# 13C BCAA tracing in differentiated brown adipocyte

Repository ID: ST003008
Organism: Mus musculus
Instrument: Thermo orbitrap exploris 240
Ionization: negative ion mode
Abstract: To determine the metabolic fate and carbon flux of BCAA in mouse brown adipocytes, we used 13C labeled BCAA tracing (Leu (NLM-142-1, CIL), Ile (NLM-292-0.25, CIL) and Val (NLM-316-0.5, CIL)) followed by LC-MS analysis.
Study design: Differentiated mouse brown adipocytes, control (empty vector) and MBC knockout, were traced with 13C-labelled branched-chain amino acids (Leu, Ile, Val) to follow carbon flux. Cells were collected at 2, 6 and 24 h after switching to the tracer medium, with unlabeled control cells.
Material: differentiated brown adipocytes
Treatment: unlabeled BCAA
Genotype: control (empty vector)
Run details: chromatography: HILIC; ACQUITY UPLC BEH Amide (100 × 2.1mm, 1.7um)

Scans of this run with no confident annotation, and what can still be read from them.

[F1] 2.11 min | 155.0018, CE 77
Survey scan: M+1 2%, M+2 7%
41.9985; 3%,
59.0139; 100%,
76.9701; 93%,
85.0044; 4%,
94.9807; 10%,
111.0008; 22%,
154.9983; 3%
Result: [M+CH3COO]- of CH4O3S; best candidate, uncertain: Methanesulfonic acid, CS(=O)(=O)O. Another ion of the same compound would help confirm this.
Peak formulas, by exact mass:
- 94.9807: CH3O3S- (loss of C2H4O2)
- 76.9701: CHO2S- (loss of C2H6O3)
- 59.0139: C2H3O2- (loss of CH4O3S)

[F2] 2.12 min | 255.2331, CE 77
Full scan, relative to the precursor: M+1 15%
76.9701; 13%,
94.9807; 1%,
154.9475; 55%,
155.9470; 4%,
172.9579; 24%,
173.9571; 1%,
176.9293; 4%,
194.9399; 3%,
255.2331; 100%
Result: The ion is C16H31O2-.

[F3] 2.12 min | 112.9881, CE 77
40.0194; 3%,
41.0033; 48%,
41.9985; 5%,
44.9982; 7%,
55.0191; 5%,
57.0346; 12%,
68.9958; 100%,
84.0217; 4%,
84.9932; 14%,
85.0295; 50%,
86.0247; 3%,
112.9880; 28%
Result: Likely formula C4H2O4 ([M-H]-, ion C4HO4-). The spectrum may be mixed.

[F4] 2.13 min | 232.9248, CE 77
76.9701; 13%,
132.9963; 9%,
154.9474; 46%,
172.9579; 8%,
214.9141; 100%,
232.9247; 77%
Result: Likely inorganic or metal-containing ion.

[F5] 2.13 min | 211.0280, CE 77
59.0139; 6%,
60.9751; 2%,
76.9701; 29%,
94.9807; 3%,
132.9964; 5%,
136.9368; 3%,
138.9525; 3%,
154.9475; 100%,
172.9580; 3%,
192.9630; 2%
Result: Likely inorganic or metal-containing ion. The spectrum may be mixed.

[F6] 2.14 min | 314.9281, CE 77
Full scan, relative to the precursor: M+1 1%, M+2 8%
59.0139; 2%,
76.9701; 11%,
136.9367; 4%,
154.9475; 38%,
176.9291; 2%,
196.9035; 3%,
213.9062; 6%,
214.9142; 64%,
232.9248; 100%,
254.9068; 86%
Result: Likely inorganic or metal-containing ion.

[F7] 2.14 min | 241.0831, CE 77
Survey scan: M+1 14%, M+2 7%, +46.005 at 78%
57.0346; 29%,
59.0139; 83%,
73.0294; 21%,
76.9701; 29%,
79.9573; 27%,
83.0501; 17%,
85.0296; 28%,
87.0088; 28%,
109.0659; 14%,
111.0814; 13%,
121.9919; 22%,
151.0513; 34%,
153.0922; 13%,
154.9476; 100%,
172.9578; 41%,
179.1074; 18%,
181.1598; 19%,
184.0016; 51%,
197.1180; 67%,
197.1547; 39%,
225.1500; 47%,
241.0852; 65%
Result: The ion is C10H13N2O5-.

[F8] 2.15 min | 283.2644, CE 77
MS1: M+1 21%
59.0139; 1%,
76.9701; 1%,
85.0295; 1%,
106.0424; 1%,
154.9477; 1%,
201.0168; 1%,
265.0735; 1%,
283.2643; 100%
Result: Likely formula C18H36O2 ([M-H]-, ion C18H35O2-).

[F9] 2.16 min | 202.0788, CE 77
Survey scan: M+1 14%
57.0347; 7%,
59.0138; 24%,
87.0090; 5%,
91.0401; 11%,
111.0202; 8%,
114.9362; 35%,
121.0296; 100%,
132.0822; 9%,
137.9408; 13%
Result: No formula scored well. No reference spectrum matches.

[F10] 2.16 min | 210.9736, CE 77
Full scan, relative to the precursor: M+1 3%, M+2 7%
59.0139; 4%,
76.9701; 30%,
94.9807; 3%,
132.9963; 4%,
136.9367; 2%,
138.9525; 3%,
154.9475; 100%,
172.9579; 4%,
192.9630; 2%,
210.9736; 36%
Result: Likely inorganic or metal-containing ion.

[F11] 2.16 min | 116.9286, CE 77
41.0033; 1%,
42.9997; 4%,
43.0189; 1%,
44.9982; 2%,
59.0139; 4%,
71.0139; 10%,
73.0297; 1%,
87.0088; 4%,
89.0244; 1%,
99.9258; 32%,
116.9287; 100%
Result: No formula scored well. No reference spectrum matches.

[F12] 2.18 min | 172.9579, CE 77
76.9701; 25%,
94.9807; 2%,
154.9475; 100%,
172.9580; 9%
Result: Likely inorganic or metal-containing ion.

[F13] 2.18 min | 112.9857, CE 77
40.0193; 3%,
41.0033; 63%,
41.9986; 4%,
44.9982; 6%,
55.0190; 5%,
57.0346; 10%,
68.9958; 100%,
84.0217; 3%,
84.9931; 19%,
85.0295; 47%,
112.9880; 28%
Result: [M-H]- of C2HF3O2, probably Trifluoroacetic acid, O=C(O)C(F)(F)F. The spectrum may be mixed.

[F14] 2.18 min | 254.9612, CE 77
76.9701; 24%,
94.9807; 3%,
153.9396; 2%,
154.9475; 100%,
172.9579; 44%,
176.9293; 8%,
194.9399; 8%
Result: Likely inorganic or metal-containing ion. The spectrum may be mixed.

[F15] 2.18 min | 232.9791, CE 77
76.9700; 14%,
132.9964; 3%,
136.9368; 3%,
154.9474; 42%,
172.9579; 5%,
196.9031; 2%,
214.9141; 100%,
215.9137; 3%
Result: Likely inorganic or metal-containing ion. The spectrum may be mixed.
